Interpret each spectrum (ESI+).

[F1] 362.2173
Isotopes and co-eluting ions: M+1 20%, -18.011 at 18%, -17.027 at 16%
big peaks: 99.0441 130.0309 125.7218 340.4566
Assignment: The ion is C17H32NO7+. A better scan would help confirm this. Some main peaks are unassigned, so the spectrum may be mixed. RT = 14.0 min CE 30.

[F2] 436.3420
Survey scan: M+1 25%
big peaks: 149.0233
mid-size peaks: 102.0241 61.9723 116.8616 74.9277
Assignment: Best ion formula, uncertain: C26H46NO4+. RT = 14.0 min CE 30.
Peak assignments: 149.0233: C8H5O3+

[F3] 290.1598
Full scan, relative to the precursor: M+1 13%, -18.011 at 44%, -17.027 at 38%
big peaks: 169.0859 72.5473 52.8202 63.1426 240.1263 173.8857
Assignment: Best ion formula, uncertain: C13H24NO6+. Some main peaks are unassigned, so the spectrum may be mixed. RT = 14.0 min CE 30.

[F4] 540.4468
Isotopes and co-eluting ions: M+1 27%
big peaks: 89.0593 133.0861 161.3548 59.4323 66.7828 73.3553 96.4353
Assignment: Best ion formula, uncertain: C28H62NO8+. Some main peaks are unassigned, so the spectrum may be mixed. RT = 14.0 min CE 30.

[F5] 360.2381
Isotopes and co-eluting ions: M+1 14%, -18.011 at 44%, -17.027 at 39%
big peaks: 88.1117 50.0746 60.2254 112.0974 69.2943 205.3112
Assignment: Best ion formula, uncertain: C18H34NO6+. A better scan would help confirm this. Some main peaks are unassigned, so the spectrum may be mixed. RT = 14.0 min CE 30.

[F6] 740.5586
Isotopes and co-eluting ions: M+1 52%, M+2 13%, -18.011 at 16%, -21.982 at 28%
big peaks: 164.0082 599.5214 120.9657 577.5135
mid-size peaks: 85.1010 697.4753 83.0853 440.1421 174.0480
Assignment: Fragments with one fitting formula: 85.1010 C6H13+, 83.0853 C6H11+. RT = 14.0 min CE 30.

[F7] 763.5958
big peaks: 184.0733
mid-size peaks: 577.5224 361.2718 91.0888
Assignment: Tentatively the lipid PC 33:1 (C41H80NO8P, [M+NH4]+). RT = 14.1 min CE 30.
Peak assignments: 184.0733: C5H15NO4P+; 577.5224: C40H67NO+•

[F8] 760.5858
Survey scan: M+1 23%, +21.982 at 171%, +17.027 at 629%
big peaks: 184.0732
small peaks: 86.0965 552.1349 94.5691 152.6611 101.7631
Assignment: Ion C42H83NO8P+, likely [M+H]+ of C42H82NO8P; structure open. RT = 14.1 min CE 30.
Peak assignments: 86.0965: C5H12N+; 184.0732: C5H15NO4P+

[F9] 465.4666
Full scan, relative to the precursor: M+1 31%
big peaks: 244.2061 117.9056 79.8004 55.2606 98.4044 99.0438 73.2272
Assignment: Best ion formula, uncertain: C31H61O2+. Another ion of the same compound would help confirm this. Some main peaks are unassigned, so the spectrum may be mixed. RT = 14.1 min CE 30.

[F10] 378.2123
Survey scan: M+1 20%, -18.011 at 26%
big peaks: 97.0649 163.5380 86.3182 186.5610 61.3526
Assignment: Best ion formula, uncertain: C17H32NO8+. A better scan would help confirm this. Some main peaks are unassigned, so the spectrum may be mixed. RT = 14.1 min CE 30.

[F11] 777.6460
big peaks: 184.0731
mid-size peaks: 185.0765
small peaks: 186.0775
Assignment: Likely the lipid PC O-35:1 (C43H86NO7P, [M+NH4]+). The spectrum may be mixed. RT = 14.1 min CE 30.
Peak assignments: 184.0731: C5H15NO4P+

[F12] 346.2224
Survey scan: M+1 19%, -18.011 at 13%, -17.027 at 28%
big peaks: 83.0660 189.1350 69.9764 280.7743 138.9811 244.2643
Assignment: Best ion formula, uncertain: C17H32NO6+. A better scan would help confirm this. Some main peaks are unassigned, so the spectrum may be mixed. RT = 14.1 min CE 30.

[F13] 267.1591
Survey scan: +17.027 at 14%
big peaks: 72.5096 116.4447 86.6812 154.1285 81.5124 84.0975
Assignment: Best ion formula, uncertain: C15H23O4+. A better scan would help confirm this. Some main peaks are unassigned, so the spectrum may be mixed. RT = 14.1 min CE 30.

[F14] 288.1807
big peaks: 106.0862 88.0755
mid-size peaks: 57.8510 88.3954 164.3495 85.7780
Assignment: The ion is C14H26NO5+. The spectrum may be mixed. RT = 14.1 min CE 30.
Peak assignments: 88.0755: C4H10NO+; 106.0862: C4H12NO2+

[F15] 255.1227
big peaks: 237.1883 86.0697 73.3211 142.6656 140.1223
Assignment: Best ion formula, uncertain: C13H19O5+. Another ion of the same compound would help confirm this. Some main peaks are unassigned, so the spectrum may be mixed. The spectrum may be mixed. RT = 14.1 min CE 30.

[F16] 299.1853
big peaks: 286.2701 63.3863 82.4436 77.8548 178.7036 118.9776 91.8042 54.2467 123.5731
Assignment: Best ion formula, uncertain: C16H27O5+. Another ion of the same compound would help confirm this. Some main peaks are unassigned, so the spectrum may be mixed. The spectrum may be mixed. RT = 14.1 min CE 30.

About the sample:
Organism or sample type: Caenorhabditis elegans
Mass spectrometer: Thermo Orbitrap ID-X Tribrid
Medium: NGM plates with OP50, 51 mM NaCl
Method: positive mode lipidomics, C18
Time: day 1 adult
Genotype: wild type
Material: whole worms (day 1 adults)
Run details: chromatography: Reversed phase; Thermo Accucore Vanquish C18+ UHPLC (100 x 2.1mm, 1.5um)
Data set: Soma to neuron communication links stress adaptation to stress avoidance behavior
